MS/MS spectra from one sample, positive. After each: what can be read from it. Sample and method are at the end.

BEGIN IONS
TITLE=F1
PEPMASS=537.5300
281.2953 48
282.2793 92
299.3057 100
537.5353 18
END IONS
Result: Tentatively N-[2-(hexadecanoylamino)ethyl]hexadecanamide, CCCCCCCCCCCCCCCC(=O)NCCNC(=O)CCCCCCCCCCCCCCC or a related isomer (C34H68N2O2, [M+H]+). RT 58.0 min.
Ranked candidates for C34H68N2O2 [M+H]+: 69% N-[2-(hexadecanoylamino)ethyl]hexadecanamide, CCCCCCCCCCCCCCCC(=O)NCCNC(=O)CCCCCCCCCCCCCCC; 31% not listed
Assigned peaks: 281.2953 = C18H37N2+; 282.2793 = C18H36NO+; 299.3057 = C18H39N2O+; 537.5353 = C34H69N2O2+ (precursor)

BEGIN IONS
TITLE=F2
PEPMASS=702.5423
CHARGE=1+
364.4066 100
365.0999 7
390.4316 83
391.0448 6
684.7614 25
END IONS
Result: A weak lead: PE 34:0, C39H78NO8P, [M+H-H2O]+. RT 58.2 min.

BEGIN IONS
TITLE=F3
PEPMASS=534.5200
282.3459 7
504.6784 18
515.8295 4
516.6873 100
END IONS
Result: Ion formula C35H68NO2+; adduct and structure open. A better scan would help confirm this. Some main peaks are unassigned, so the spectrum may be mixed. RT 58.2 min.

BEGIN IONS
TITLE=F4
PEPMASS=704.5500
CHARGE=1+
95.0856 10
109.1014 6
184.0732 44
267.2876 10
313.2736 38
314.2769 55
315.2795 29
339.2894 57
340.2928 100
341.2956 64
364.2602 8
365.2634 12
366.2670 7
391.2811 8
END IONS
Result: Best ion formula, uncertain: C39H77NO7P+. The selected precursor is its M+2 isotope peak. RT 58.2 min.

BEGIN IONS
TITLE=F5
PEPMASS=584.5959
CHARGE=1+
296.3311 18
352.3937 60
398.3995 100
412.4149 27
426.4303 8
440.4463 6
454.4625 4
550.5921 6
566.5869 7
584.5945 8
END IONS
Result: Best ion formula, uncertain: C37H78NO3+. RT 58.9 min.
Assigned peaks: 296.3311 = C20H42N+; 352.3937 = C24H50N+; 398.3995 = C25H52NO2+; 412.4149 = C26H54NO2+; 426.4303 = C27H56NO2+; 440.4463 = C28H58NO2+; 454.4625 = C29H60NO2+; 566.5869 = C37H76NO2+; 584.5945 = C37H78NO3+ (precursor)

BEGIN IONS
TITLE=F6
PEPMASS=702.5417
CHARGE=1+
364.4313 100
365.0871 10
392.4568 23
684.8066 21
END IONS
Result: Best ion formula, uncertain: C39H77NO7P+. Some main peaks are unassigned, so the spectrum may be mixed. RT 59.2 min.

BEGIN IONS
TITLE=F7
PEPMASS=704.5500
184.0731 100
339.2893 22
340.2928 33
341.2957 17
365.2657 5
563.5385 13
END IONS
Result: Best ion formula, uncertain: C39H77NO7P+. The selected precursor is its M+2 isotope peak. RT 59.3 min.

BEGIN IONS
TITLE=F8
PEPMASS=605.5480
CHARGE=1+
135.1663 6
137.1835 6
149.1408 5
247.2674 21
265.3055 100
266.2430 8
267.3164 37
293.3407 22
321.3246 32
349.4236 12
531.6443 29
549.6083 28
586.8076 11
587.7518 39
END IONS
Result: Ion formula C39H73O4+; adduct and structure open. A better scan would help confirm this. RT 59.3 min.

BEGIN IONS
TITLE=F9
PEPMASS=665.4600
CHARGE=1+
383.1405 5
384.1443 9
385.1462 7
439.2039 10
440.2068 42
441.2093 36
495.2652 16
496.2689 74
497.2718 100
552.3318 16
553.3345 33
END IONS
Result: Best ion formula, uncertain: C42H64O4P+. The selected precursor is its M+2 isotope peak. RT 59.4 min.

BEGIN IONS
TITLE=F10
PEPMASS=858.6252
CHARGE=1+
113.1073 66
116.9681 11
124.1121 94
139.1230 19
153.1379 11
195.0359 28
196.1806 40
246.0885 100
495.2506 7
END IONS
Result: Fragments with one fitting formula: 139.1230 C8H15N2+, 124.1121 C8H14N+, 113.1073 C6H13N2+. RT 59.4 min.

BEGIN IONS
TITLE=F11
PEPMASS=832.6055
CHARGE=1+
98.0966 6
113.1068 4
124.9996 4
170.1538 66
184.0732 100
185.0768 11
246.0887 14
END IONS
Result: Likely the lipid PS 39:1 (C45H86NO10P, [M+H]+). A better scan would help confirm this. RT 59.7 min.
Assigned peaks: 98.0966 = C6H12N+; 124.9996 = C2H6O4P+; 170.1538 = C10H20NO+; 184.0732 = C5H15NO4P+; 246.0887 = C10H17NO4P+

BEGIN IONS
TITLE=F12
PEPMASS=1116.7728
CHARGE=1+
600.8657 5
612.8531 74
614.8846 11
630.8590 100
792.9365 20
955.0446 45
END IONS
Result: Best ion formula, uncertain: C60H110NO17+. A better scan would help confirm this. Some main peaks are unassigned, so the spectrum may be mixed. RT 59.8 min.

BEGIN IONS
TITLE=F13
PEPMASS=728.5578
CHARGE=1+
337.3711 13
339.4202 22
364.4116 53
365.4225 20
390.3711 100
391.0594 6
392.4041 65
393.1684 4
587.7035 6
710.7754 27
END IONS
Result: A weak lead: PE 36:1, C41H80NO8P, [M+H-H2O]+. RT 59.8 min.
Assigned peaks: 390.3711 = C26H48NO+

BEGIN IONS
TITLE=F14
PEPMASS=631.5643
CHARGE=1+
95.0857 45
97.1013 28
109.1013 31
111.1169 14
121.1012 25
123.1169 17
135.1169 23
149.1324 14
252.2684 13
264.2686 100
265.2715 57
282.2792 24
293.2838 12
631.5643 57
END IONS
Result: Best ion formula, uncertain: C41H75O4+. A better scan would help confirm this. RT 59.9 min.
Assigned peaks: 95.0857 = C7H11+; 97.1013 = C7H13+; 109.1013 = C8H13+; 111.1169 = C8H15+; 121.1012 = C9H13+; 123.1169 = C9H15+; 135.1169 = C10H15+; 149.1324 = C11H17+; 293.2838 = C20H37O+; 631.5643 = C41H75O4+ (precursor)

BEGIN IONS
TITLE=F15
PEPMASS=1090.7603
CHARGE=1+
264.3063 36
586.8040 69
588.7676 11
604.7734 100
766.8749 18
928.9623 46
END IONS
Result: Ion formula C58H108NO17+; adduct and structure open. A better scan would help confirm this. Some main peaks are unassigned, so the spectrum may be mixed. RT 60.0 min.

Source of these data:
Organism or sample type: Homo sapiens
Acquired on: LTQ Orbitrap Velos
Method: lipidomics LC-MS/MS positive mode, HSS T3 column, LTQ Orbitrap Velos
Time: 48 h
Treatment: icMERS-CoV infection
Material: primary human airway epithelial cells
Study: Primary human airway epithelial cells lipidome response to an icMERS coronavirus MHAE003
